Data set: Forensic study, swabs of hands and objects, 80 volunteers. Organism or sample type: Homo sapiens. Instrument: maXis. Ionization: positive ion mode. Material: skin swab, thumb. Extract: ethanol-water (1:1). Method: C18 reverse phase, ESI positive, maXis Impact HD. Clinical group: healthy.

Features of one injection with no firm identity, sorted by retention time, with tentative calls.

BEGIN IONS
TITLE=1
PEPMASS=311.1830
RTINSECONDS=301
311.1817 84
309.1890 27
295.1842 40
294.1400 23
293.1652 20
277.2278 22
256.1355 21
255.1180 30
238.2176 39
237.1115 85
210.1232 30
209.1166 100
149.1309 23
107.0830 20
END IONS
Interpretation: Losses from the precursor: C6H10O5 to 149.1309.

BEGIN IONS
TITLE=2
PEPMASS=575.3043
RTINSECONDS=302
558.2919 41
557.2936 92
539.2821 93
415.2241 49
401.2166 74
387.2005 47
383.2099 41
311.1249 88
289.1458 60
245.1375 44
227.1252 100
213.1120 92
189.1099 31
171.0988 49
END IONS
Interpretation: Losses from the precursor: H2O to 557.2936, 2 H2O to 539.2821.

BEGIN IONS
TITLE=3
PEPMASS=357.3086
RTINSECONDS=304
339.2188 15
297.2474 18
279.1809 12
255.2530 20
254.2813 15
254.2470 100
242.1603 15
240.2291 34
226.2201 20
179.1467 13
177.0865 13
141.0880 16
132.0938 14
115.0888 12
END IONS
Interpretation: Best ion formula, uncertain: C20H41N2O3+. A better scan would help confirm this. Some main peaks are unassigned, so the spectrum may be mixed.

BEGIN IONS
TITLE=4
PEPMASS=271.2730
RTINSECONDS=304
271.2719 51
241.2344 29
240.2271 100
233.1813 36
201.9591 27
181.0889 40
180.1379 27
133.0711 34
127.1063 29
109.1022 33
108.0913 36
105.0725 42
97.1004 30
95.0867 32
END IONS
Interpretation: Best ion formula, uncertain: C16H35N2O+. A better scan would help confirm this. Some main peaks are unassigned, so the spectrum may be mixed.

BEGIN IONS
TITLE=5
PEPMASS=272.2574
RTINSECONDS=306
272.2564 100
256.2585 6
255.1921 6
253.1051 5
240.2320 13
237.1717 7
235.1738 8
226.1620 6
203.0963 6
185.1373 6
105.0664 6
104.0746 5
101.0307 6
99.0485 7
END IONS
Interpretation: Ion C16H34NO2+, likely [M+H]+ of C16H33NO2; structure open.

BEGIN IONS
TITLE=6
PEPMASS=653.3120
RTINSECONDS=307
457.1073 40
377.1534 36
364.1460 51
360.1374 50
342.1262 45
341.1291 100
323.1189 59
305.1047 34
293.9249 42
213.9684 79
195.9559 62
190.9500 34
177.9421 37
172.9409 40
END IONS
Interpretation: Unassigned.

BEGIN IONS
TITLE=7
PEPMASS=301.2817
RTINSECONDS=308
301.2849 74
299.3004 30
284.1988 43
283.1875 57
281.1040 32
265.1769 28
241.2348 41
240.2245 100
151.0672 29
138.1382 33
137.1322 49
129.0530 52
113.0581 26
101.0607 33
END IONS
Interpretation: Best ion formula, uncertain: C17H37N2O2+. A better scan would help confirm this. Some main peaks are unassigned, so the spectrum may be mixed.

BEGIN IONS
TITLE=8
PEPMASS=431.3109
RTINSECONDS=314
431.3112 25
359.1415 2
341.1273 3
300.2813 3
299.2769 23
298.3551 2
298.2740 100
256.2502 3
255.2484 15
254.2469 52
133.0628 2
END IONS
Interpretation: [M+H]+ of C22H42N2O6; a weak lead is CCCCCCCCCCCCCC(=O)N(CCO)CCN(CC(=O)O)CC(=O)O or something close to it. Likely class: Carboxylic acids and derivatives.
Assigned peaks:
- 254.2469 C16H32NO+
- 298.2740 C18H36NO2+
- 431.3112 C22H43N2O6+ precursor
Structure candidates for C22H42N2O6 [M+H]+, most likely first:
- 0.65 CCCCCCCCCCCCCC(=O)N(CCO)CCN(CC(=O)O)CC(=O)O
- 0.35 none of these

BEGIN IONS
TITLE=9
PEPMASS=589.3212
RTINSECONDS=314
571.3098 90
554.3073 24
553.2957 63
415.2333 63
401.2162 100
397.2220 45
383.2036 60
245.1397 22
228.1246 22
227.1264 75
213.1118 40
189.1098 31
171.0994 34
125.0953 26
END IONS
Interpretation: Best ion formula, uncertain: C29H49O12+.
Assigned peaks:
- 125.0953 C8H13O+
- 213.1118 C11H17O4+
- 227.1264 C12H19O4+
- 383.2036 C20H31O7+
- 397.2220 C21H33O7+
- 401.2162 C20H33O8+
- 415.2333 C21H35O8+
- 553.2957 C29H45O10+
- 554.3073 C29H46O10+•
- 571.3098 C29H47O11+

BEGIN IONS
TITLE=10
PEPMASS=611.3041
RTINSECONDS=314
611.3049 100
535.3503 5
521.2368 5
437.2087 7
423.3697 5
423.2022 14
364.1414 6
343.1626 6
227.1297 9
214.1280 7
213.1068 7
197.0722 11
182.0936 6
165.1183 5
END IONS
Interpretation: The ion is C29H48NaO12+. This ion alone may not settle the call.

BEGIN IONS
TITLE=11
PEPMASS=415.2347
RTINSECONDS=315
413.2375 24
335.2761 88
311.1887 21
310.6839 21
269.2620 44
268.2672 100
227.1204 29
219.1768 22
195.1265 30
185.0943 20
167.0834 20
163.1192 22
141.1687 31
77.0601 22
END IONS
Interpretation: Losses from the precursor: SO3 to 335.2761. Fragments with one fitting formula: 77.0601 C3H9O2+.

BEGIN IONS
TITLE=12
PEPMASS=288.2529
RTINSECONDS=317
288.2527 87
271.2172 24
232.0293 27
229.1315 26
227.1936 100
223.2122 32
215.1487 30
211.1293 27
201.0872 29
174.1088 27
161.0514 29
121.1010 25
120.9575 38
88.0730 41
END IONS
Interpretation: Best ion formula, uncertain: C16H34NO3+. Some main peaks are unassigned, so the spectrum may be mixed.

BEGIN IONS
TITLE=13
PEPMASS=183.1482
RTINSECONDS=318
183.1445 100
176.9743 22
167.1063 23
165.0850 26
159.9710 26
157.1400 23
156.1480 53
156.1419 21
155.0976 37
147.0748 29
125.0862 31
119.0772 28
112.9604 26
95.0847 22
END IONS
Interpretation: Fragments with one fitting formula: 95.0847 C7H11+.

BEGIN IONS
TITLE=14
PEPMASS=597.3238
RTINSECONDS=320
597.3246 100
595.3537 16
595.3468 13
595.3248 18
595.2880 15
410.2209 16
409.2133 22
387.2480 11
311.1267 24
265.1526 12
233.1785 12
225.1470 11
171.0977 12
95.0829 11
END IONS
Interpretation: The ion is C29H50NaO11+. This ion alone may not settle the call.

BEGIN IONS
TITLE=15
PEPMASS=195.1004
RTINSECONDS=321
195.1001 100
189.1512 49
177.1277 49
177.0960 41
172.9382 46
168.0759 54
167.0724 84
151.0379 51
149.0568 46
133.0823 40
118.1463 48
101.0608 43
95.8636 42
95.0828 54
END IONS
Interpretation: The ion is C11H15O3+. A better scan would help confirm this. Some main peaks are unassigned, so the spectrum may be mixed.

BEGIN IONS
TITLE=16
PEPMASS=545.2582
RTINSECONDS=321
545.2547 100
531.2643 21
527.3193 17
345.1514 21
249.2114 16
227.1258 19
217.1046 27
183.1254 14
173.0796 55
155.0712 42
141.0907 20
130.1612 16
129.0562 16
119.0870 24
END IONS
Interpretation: Not annotated.

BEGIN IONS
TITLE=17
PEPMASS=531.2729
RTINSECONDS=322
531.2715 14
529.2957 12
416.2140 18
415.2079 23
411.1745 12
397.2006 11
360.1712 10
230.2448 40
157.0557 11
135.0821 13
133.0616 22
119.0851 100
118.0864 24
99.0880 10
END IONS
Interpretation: Fragments with one fitting formula: 119.0851 C9H11+, 118.0864 C5H12NO2+.

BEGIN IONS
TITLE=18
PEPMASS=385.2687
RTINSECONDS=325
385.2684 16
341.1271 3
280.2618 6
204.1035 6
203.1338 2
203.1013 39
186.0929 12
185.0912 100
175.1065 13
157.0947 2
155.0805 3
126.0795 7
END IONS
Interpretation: Ranked ion formulas (unconfirmed): C20H37N2O5+ (score 0.40, explains 58%).

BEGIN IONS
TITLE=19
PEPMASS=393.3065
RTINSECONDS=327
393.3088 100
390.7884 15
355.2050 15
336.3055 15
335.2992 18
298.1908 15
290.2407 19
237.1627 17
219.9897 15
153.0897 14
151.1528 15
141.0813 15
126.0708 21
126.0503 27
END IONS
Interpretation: Best ion formula, uncertain: C21H42N2NaO3+. This ion alone may not settle the call. Some main peaks are unassigned, so the spectrum may be mixed.

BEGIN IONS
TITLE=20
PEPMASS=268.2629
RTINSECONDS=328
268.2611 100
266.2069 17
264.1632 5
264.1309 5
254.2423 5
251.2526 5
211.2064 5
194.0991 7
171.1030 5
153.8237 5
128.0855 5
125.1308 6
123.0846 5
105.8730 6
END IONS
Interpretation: Best ion formula, uncertain: C17H34NO+.

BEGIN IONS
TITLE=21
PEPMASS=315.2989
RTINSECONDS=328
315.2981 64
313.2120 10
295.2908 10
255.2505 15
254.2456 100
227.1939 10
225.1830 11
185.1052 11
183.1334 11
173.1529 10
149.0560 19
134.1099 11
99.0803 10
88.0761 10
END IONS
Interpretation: Fragments with one fitting formula: 88.0761 C4H10NO+. Ranked ion formulas (unconfirmed): C18H39N2O2+ (score 0.46, explains 36%).

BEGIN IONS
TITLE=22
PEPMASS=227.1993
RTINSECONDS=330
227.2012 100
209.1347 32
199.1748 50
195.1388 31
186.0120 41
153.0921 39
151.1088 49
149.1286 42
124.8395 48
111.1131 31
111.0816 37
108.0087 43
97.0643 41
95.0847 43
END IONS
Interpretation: Best ion formula, uncertain: C14H27O2+. Some main peaks are unassigned, so the spectrum may be mixed.

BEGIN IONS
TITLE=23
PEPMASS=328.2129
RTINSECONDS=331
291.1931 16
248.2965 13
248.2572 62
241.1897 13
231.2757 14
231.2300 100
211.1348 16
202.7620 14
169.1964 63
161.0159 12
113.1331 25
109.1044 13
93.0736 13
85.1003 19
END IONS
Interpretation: Losses from the precursor: SO3 to 248.2572. Fragments with one fitting formula: 113.1331 C8H17+, 85.1003 C6H13+.

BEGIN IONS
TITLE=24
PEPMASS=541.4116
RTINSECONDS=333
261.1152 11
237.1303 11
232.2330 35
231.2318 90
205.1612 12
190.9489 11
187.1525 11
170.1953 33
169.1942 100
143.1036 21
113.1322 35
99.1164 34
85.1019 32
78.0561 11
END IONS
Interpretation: Fragments with one fitting formula: 169.1942 C12H25+, 113.1322 C8H17+, 99.1164 C7H15+, 85.1019 C6H13+.

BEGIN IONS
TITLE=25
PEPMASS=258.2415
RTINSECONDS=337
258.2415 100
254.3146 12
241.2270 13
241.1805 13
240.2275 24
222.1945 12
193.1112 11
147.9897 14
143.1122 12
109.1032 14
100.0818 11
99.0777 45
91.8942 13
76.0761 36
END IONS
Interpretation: Best ion formula, uncertain: C15H32NO2+. Some main peaks are unassigned, so the spectrum may be mixed.

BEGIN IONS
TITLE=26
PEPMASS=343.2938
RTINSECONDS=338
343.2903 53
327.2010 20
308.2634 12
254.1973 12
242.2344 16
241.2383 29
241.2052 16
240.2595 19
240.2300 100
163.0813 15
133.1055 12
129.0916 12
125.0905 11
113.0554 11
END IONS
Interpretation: Fragments with one fitting formula: 129.0916 C7H13O2+. Ranked ion formulas (unconfirmed): C19H39N2O3+ (score 0.19, explains 37%).

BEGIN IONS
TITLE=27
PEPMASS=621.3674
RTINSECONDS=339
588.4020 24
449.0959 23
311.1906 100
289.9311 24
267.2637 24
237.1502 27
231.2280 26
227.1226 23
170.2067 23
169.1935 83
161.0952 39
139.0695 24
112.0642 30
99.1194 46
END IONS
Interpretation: Best ion formula, uncertain: C28H61O10S2+. A better scan would help confirm this. Some main peaks are unassigned, so the spectrum may be mixed.

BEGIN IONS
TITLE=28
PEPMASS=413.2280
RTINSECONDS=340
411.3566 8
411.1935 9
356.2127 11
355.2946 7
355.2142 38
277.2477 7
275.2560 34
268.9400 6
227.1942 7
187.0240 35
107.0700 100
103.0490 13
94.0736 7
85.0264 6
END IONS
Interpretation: Fragments with one fitting formula: 107.0700 C4H11O3+, 103.0490 C3H7N2O2+.

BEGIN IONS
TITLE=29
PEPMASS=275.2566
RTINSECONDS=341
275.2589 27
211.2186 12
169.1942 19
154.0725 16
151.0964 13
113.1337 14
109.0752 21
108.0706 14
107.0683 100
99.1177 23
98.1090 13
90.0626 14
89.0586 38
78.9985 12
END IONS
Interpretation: Ion C16H35O3+, likely [M+H]+ of C16H34O3; structure open. Some main peaks are unassigned, so the spectrum may be mixed.
